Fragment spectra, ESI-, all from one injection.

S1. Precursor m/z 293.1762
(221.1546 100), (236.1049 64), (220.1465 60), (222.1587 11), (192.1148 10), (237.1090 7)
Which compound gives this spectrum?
[M-H]- of C17H26O4; a weak lead is CC(C)(C)C1=CC(O)(CCC(=O)O)C=C(C(C)(C)C)C1=O or something close to it. Class: Prenol lipids. Estimated probability 0.51. RT = 330 s.
Ranked candidates for C17H26O4 [M-H]-: CC(C)(C)C1=CC(O)(CCC(=O)O)C=C(C(C)(C)C)C1=O (0.44) | 2-(3,5-ditert-butyl-4-hydroxyphenoxy)propanoic acid, CC(Oc1cc(C(C)(C)C)c(O)c(C(C)(C)C)c1)C(=O)O (0.10) | other (0.46)
Fragment ions: 236.1049 C13H16O4-• | 221.1546 C14H21O2- | 220.1465 C14H20O2-• | 192.1148 C12H16O2-•

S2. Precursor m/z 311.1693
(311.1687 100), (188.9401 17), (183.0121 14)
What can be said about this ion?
C17H27O3S-; most likely C17H28O3S as [M-H]-. No structure assigned. RT = 417 s

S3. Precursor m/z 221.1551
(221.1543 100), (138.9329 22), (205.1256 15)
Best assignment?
Composition C14H21O2-; not identified further. A better scan would help confirm this. RT = 329 s

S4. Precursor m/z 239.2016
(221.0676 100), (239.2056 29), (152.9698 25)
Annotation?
Best ion formula, uncertain: C15H27O2-. Some main peaks are unassigned, so the spectrum may be mixed. RT = 473 s

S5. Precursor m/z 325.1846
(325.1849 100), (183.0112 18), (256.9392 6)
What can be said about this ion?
Composition C18H29O3S-; not identified further. A better scan would help confirm this. RT = 432 s

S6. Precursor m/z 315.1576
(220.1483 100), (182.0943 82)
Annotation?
Composition C17H24NaO4-; not identified further. Another ion of the same compound would help confirm this. RT = 331 s

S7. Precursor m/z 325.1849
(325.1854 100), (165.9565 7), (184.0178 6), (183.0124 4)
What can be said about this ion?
C18H29O3S-; most likely C18H30O3S as [M-H]-. No structure assigned. RT = 430 s

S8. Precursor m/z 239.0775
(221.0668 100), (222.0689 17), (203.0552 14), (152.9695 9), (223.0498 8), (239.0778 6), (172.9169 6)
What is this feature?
Neutral losses: H2O to 221.0668, 2 H2O to 203.0552. RT = 318 s

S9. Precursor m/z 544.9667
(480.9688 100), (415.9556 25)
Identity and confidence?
Reads as inorganic or metal-containing ion. A better scan would help confirm this. Estimated probability 0.78. RT = 398 s

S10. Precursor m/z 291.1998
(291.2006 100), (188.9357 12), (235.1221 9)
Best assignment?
Best ion formula, uncertain: C15H31O3S-. Another ion of the same compound would help confirm this. RT = 405 s

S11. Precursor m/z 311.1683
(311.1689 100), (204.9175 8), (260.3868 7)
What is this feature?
Composition C17H27O3S-; not identified further. A better scan would help confirm this. RT = 416 s

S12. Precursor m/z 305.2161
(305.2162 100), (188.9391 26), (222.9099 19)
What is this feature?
Best ion formula, uncertain: C16H33O3S-. Possibly formed in the source. RT = 422 s

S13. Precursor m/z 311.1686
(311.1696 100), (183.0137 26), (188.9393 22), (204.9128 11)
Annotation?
C17H27O3S-; most likely C17H28O3S as [M-H]-. No structure assigned. RT = 415 s

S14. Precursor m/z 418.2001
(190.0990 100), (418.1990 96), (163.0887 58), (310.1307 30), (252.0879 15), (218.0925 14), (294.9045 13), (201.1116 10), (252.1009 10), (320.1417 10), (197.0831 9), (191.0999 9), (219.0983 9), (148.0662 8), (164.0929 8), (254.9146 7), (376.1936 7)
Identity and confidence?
Best ion formula, uncertain: C22H24N7O2-. A better scan would help confirm this. Estimated probability 0.83. RT = 328 s.
Ranked candidates for C22H25N7O2 [M-H]-: Cn1cc(-c2[nH]c3cc(NC(=O)C(N)C4CCCCC4)cc4c3c2C=NNC4=O)cn1 (0.24) | Cc1n[nH]c(C)c1Cc1c(C(=O)N2CCC(c3ccnc4ccnn34)CC2)noc1C (0.03) | other (0.73)
Fragment ions: 418.1990 precursor | 320.1417 C19H18N3O2- | 310.1307 C16H16N5O2- | 252.1009 C12H10N7- | 218.0925 C9H10N6O-• | 201.1116 C6H13N6O2- | 197.0831 C11H9N4- | 190.0990 C10H12N3O- | 163.0887 C9H11N2O-

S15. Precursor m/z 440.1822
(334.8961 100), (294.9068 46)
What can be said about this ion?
Best ion formula, uncertain: C22H23N7NaO2-. Another ion of the same compound would help confirm this. Some main peaks are unassigned, so the spectrum may be mixed. RT = 328 s

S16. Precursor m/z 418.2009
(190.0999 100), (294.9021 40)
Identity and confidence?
Best ion formula, uncertain: C22H24N7O2-. A better scan would help confirm this. Estimated probability 0.84. RT = 314 s.
Fragment ions: 190.0999 C12H14O2-•

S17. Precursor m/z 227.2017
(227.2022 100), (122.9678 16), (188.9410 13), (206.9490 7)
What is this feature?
Composition C14H27O2-; not identified further. RT = 477 s

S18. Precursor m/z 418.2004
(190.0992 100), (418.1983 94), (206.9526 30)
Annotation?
C22H24N7O2-; most likely C22H25N7O2 as [M-H]-. No structure assigned. A better scan would help confirm this. Estimated probability 0.71. RT = 320 s.
Ranked candidates for C22H25N7O2 [M-H]-: Cn1cc(-c2[nH]c3cc(NC(=O)C(N)C4CCCCC4)cc4c3c2C=NNC4=O)cn1 (0.28) | other (0.72)
Fragment ions: 418.1983 precursor | 190.0992 C10H12N3O-

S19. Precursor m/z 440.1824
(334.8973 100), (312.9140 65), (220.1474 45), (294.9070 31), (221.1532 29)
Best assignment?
Best ion formula, uncertain: C22H23N7NaO2-. Another ion of the same compound would help confirm this. Some main peaks are unassigned, so the spectrum may be mixed. RT = 327 s

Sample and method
Mass spectrometer: Bruker timsTOF
Run type: blank
Project: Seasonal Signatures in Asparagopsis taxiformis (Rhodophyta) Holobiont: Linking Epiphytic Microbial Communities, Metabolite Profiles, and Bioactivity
